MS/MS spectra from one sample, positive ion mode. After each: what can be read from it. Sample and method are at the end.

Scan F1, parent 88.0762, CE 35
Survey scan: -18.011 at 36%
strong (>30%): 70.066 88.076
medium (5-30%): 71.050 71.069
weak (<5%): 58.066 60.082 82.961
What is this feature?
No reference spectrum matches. Formula: undetermined. Losses from the precursor: H2O to 70.066. By mass alone: 71.050 C4H7O+. It comes off at 7.1 min.

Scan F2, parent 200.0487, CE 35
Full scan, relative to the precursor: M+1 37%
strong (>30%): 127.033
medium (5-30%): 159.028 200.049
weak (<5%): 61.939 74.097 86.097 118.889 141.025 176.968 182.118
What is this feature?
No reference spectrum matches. Formula: undetermined. It comes off at 6.8 min.

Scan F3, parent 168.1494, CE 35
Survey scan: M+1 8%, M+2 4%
strong (>30%): 109.076 [C6H9N2+] 168.150 [C9H18N3+ (precursor)]
medium (5-30%): 122.088 145.009 163.020
weak (<5%): 102.022 122.081 127.073 140.004 145.028
Best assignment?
Ion C9H18N3+, likely [M+H]+ of C9H17N3; structure open. Estimated probability 0.75. It comes off at 7.1 min.
Possible structures for C9H17N3 [M+H]+ (probability): N-[2-(1H-imidazol-5-yl)ethyl]-N-methylpropan-2-amine, CC(C)N(C)CCc1cnc[nH]1 7% | N-[2-(1H-imidazol-5-yl)ethyl]-N-methylpropan-1-amine, CCCN(C)CCc1cnc[nH]1 6% | none of these 87%

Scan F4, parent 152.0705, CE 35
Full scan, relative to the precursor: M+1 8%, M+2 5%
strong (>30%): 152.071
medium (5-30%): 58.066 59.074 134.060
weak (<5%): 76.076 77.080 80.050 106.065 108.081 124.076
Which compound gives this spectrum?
Ion C8H10NO2+, likely [M+H]+ of C8H9NO2; structure open. It comes off at 7.3 min.

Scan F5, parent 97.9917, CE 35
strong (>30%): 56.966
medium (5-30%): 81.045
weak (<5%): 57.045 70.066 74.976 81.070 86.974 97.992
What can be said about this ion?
Likely inorganic or metal-containing ion. This scan alone may not settle the call. Estimated probability 0.78. It comes off at 7.2 min.

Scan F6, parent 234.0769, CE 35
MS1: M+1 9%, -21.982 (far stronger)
strong (>30%): 144.993 [C3H6NaO3S+] 234.077 [C7H17NNaO4S+ (precursor)]
medium (5-30%): 112.074 [C4H11NNaO+] 178.123
weak (<5%): 122.060 163.004 [C3H8NaO4S+] 186.019 187.883 210.899 218.153
What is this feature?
Tentatively C[N+](C)(CCO)CCCS(=O)(=O)[O-] (C7H17NO4S, [M+Na]+). Estimated probability 0.54. It comes off at 6.8 min.
Possible structures for C7H17NO4S [M+Na]+ (probability): C[N+](C)(CCO)CCCS(=O)(=O)[O-] 54% | none of these 46%

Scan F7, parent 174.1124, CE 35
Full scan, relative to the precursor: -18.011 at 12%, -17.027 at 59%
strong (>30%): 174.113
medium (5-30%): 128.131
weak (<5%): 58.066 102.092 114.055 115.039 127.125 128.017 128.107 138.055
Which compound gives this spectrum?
The ion is C8H16NO3+. This scan alone may not settle the call. It comes off at 7.3 min.

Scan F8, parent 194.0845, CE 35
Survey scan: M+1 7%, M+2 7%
strong (>30%): 72.082 [C4H10N+] 194.085 [C7H16NO3S+ (precursor)]
medium (5-30%): 58.066 [C3H8N+] 71.074 123.011 [C3H7O3S+] 135.044 147.081
weak (<5%): 59.050 141.022 152.071
Best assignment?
Best ion formula, uncertain: C7H16NO3S+. Estimated probability 0.77. It comes off at 7.3 min.

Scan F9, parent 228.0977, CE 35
strong (>30%): 95.086 [C7H11+] 109.101 [C8H13+] 112.051 [C4H6N3O+] 141.000 170.027 175.148
medium (5-30%): 81.070 [C6H9+] 83.086 [C6H11+] 95.049 [C6H7O+] 193.159
What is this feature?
[M+H]+ of C9H13N3O4; a weak lead is Deoxycytidine, N=c1ccn(C2CC(O)C(CO)O2)c(O)n1 or something close to it. Estimated probability 0.59. The spectrum may be mixed. It comes off at 6.8 min.
Possible structures for C9H13N3O4 [M+H]+ (probability): Deoxycytidine, N=c1ccn(C2CC(O)C(CO)O2)c(O)n1 35% | CC1OC(n2ccc(N)nc2=O)C(O)C1O 4% | Pentopyranine-C, N=c1ccn(C2OCC(O)CC2O)c(O)n1 3% | none of these 58%

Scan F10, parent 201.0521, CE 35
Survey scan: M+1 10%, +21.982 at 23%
strong (>30%): 98.985 [H4O4P+] 127.016 [C2H8O4P+]
medium (5-30%): 128.036 178.002 196.013
weak (<5%): 58.066 116.995 141.091 172.996 201.053 [C5H14O6P+ (precursor)]
What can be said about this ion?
Ion C5H14O6P+, likely [M+H]+ of C5H13O6P; structure open. The call may need more than this one scan. Estimated probability 0.70. It comes off at 7.1 min.
Possible structures for C5H13O6P [M+H]+ (probability): 2,3-dihydroxypropyl ethyl hydrogen phosphate, CCOP(=O)(O)OCC(O)CO 28% | 1,3-dihydroxypropan-2-yl ethyl hydrogen phosphate, CCOP(=O)(O)OC(CO)CO 14% | none of these 58%

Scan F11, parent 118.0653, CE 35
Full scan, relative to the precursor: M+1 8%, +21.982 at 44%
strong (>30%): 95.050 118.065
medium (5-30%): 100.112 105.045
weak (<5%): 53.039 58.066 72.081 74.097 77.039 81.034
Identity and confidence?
Best ion formula, uncertain: C8H8N+. It comes off at 7.1 min.

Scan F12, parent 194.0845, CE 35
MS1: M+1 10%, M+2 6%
strong (>30%): 72.081 [C4H10N+] 194.085 [C7H16NO3S+ (precursor)]
medium (5-30%): 71.074 123.011 [C3H7O3S+] 135.044 147.080
weak (<5%): 58.066 [C3H8N+] 59.050 141.021 148.112
What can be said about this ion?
Best ion formula, uncertain: C7H16NO3S+. Estimated probability 0.77. It comes off at 7.0 min.

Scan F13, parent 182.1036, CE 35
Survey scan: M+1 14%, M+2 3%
strong (>30%): 137.046 [C5H5N4O+]
medium (5-30%): 103.039 135.992 139.123 182.104 [C7H12N5O+ (precursor)]
weak (<5%): 87.045 107.071 117.982 136.000 136.076
Annotation?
Ion C7H12N5O+, likely [M+H]+ of C7H11N5O; structure open. This scan alone may not settle the call. Estimated probability 0.77. It comes off at 6.8 min.

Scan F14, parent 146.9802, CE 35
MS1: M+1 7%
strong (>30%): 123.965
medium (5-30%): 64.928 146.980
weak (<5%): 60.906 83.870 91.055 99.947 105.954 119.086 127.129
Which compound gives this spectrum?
Reads as magnesium adduct ion (MgC2H4N2O2Cl+). Estimated probability 0.69. It comes off at 7.2 min.

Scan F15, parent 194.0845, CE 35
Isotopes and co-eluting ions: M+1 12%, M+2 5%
strong (>30%): 72.081 [C4H10N+] 194.085 [C7H16NO3S+ (precursor)]
medium (5-30%): 71.074 123.011 [C3H7O3S+] 135.044 147.080
weak (<5%): 58.066 [C3H8N+] 59.050 141.022 148.112
Which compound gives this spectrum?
Best ion formula, uncertain: C7H16NO3S+. Estimated probability 0.77. It comes off at 6.8 min.

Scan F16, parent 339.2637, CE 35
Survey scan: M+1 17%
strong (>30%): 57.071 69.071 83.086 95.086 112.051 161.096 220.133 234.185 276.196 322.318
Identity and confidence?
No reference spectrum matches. Formula: undetermined. By mass alone: 112.051 C4H6N3O+, 95.086 C7H11+, 83.086 C6H11+. It comes off at 7.3 min.

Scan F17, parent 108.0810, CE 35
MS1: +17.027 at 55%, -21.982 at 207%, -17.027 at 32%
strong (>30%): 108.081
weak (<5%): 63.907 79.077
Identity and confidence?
Best ion formula, uncertain: C7H10N+. This scan alone may not settle the call. It comes off at 7.3 min.

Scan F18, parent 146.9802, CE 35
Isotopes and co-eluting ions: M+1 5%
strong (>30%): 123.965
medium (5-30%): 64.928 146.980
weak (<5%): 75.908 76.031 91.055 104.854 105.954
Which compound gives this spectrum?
Reads as magnesium adduct ion (MgC2H4N2O2Cl+). Estimated probability 0.69. It comes off at 7.0 min.

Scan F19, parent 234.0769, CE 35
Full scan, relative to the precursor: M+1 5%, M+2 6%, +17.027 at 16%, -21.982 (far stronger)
strong (>30%): 144.993 [C3H6NaO3S+] 234.077 [C7H17NNaO4S+ (precursor)]
medium (5-30%): 112.074 [C4H11NNaO+] 178.123 220.003
weak (<5%): 163.004 186.019 187.883 210.899 218.153
What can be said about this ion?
Tentatively C[N+](C)(CCO)CCCS(=O)(=O)[O-] (C7H17NO4S, [M+Na]+). Estimated probability 0.54. It comes off at 7.2 min.
Possible structures for C7H17NO4S [M+Na]+ (probability): C[N+](C)(CCO)CCCS(=O)(=O)[O-] 54% | none of these 46%

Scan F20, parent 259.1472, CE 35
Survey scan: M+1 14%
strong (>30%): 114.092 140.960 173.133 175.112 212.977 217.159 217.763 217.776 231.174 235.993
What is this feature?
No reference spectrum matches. Formula: undetermined. By mass alone: 114.092 C6H12NO+. It comes off at 6.8 min.

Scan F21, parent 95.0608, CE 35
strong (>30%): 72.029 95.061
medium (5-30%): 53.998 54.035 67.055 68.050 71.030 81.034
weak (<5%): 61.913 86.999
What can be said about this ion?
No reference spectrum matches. Formula: undetermined. The spectrum may be mixed. It comes off at 7.0 min.

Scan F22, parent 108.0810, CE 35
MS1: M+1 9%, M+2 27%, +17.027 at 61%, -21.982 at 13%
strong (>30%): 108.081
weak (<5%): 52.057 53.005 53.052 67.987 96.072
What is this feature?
Best ion formula, uncertain: C7H10N+. This scan alone may not settle the call. It comes off at 7.1 min.

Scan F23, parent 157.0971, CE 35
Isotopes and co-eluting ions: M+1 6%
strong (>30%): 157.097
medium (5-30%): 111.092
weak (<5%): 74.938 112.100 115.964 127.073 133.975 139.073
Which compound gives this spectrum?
Best ion formula, uncertain: C7H13N2O2+. It comes off at 7.3 min.

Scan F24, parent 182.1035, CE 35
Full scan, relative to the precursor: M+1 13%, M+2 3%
strong (>30%): 137.046 [C5H5N4O+]
medium (5-30%): 135.992 136.000 139.123 154.010 167.082
weak (<5%): 99.971 117.982 136.076 177.027
What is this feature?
Ion C7H12N5O+, likely [M+H]+ of C7H11N5O; structure open. This scan alone may not settle the call. Estimated probability 0.70. It comes off at 7.2 min.

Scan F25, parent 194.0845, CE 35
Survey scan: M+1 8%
strong (>30%): 72.081 [C4H10N+] 194.085 [C7H16NO3S+ (precursor)]
medium (5-30%): 71.074 123.011 [C3H7O3S+] 135.044 147.080
weak (<5%): 58.066 [C3H8N+] 59.050 141.022 164.038
Best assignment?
Best ion formula, uncertain: C7H16NO3S+. Estimated probability 0.77. It comes off at 7.1 min.

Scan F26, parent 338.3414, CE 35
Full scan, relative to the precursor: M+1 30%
strong (>30%): 69.071 [C5H9+] 83.086 [C6H11+] 338.341 [C22H44NO+ (precursor)]
medium (5-30%): 57.071 [C4H9+] 71.086 [C5H11+] 81.071 [C6H9+] 95.086 [C7H11+] 97.102 [C7H13+] 303.304 321.315 [C22H41O+]
Annotation?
Probably FA 22:1 amide, C22H43NO, as [M+H]+. Estimated probability 0.85. It comes off at 6.9 min.

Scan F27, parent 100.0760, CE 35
strong (>30%): 100.076 [C5H10NO+ (precursor)]
medium (5-30%): 72.045 [C3H6NO+]
weak (<5%): 55.055 [C4H7+] 58.029 [C2H4NO+] 58.066 [C3H8N+] 69.034 [C4H5O+] 72.081 [C4H10N+] 82.066 [C5H8N+] 83.050 [C5H7O+] 83.086
Annotation?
Ion C5H10NO+, likely [M+H]+ of C5H9NO; structure open. Estimated probability 0.87. It comes off at 7.3 min.
Possible structures for C5H9NO [M+H]+ (probability): Butyl isocyanate, CCCCN=C=O 17% | 4-ethylazetidin-2-one, CCC1CC(=O)N1 7% | none of these 76%

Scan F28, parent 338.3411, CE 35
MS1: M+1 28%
strong (>30%): 69.071 [C5H9+] 83.086 [C6H11+] 97.102 [C7H13+] 212.095 338.341 [C22H44NO+ (precursor)]
medium (5-30%): 57.071 [C4H9+] 71.086 [C5H11+] 81.070 [C6H9+] 95.086 [C7H11+] 321.315 [C22H41O+]
Identity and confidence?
The ion is C22H44NO+. Estimated probability 1.00. It comes off at 7.2 min.

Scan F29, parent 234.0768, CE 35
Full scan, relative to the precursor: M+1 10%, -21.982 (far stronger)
strong (>30%): 144.993 [C3H6NaO3S+] 234.077 [C7H17NNaO4S+ (precursor)]
medium (5-30%): 112.074 [C4H11NNaO+] 178.123
weak (<5%): 57.071 163.004 [C3H8NaO4S+] 186.020 187.883 210.899 218.154
Which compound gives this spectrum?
Tentatively C[N+](C)(CCO)CCCS(=O)(=O)[O-] (C7H17NO4S, [M+Na]+). Likely class: Organic sulfonic acids and derivatives. Estimated probability 0.54. It comes off at 6.9 min.
Possible structures for C7H17NO4S [M+Na]+ (probability): C[N+](C)(CCO)CCCS(=O)(=O)[O-] 54% | none of these 46%

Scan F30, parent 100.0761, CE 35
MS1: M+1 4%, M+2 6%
strong (>30%): 100.076 [C5H10NO+ (precursor)]
medium (5-30%): 72.045 [C3H6NO+]
weak (<5%): 55.055 [C4H7+] 58.029 [C2H4NO+] 69.034 [C4H5O+] 72.081 [C4H10N+] 82.066 [C5H8N+] 83.025 83.050 [C5H7O+] 83.086
Which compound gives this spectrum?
Ion C5H10NO+, likely [M+H]+ of C5H9NO; structure open. Estimated probability 0.87. It comes off at 6.9 min.
Possible structures for C5H9NO [M+H]+ (probability): Butyl isocyanate, CCCCN=C=O 16% | 4-ethylazetidin-2-one, CCC1CC(=O)N1 7% | none of these 77%

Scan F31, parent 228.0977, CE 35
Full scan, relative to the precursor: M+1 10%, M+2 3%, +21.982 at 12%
strong (>30%): 112.051 [C4H6N3O+]
medium (5-30%): 81.070 [C6H9+] 83.086 [C6H11+] 95.086 [C7H11+] 97.102 [C7H13+] 109.102 [C8H13+] 141.001 170.027 175.148 193.159
Best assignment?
[M+H]+ of C9H13N3O4; a weak lead is Deoxycytidine, N=c1ccn(C2CC(O)C(CO)O2)c(O)n1 or something close to it. Estimated probability 0.59. It comes off at 7.0 min.
Possible structures for C9H13N3O4 [M+H]+ (probability): Deoxycytidine, N=c1ccn(C2CC(O)C(CO)O2)c(O)n1 35% | CC1OC(n2ccc(N)nc2=O)C(O)C1O 4% | Pentopyranine-C, N=c1ccn(C2OCC(O)CC2O)c(O)n1 3% | none of these 58%

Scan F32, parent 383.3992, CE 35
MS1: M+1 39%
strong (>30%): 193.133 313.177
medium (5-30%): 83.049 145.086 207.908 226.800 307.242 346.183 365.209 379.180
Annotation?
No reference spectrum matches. Formula: undetermined. By mass alone: 145.086 C7H13O3+, 83.049 C5H7O+. It comes off at 6.8 min.

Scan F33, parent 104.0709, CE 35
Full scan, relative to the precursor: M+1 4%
strong (>30%): 86.061 [C4H8NO+] 104.071 [C4H10NO2+ (precursor)]
medium (5-30%): 57.034 [C3H5O+] 58.066 [C3H8N+]
Which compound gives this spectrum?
Likely 3-aminoisobutanoic acid, CC(CN)C(=O)O (C4H9NO2, [M+H]+). Estimated probability 0.80. It comes off at 7.2 min.
Possible structures for C4H9NO2 [M+H]+ (probability): 3-aminoisobutanoic acid, CC(CN)C(=O)O 80% | none of these 20%

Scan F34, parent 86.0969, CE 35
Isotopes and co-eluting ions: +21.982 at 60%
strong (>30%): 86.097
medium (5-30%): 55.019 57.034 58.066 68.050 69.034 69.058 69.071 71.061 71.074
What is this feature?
Ion C5H12N+, likely [M+H]+ of C5H11N; structure open. It comes off at 7.3 min.

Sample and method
Instrument: Q Exactive
Material: marine particulate matter on filter
Setting: Puget Sound seawater, 8 m depth, summer
Latitude and longitude as deposited: 48.15 N, 123.01 W
Treatment: 13C7,15N-labelled homarine
Time: 48 hours
Method: HILIC positive mode DDA
Dose: 90 nM
Project: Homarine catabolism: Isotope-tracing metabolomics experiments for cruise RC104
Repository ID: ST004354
